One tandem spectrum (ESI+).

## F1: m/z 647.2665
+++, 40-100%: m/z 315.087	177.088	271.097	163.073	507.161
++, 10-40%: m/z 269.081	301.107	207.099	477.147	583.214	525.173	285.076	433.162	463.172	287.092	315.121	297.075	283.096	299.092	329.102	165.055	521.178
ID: No annotation. Eluted at 336 s.

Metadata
Organism or sample type: Alternaria
Acquired on: Q Exactive
Preparation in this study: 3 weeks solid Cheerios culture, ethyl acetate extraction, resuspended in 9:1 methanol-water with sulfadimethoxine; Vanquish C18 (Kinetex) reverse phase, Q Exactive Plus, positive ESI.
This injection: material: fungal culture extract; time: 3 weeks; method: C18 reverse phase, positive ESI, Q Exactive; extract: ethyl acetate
Data set: Chemical and Genetic Fungal Diversity
Keywords: LCMS, ALTERNARIA
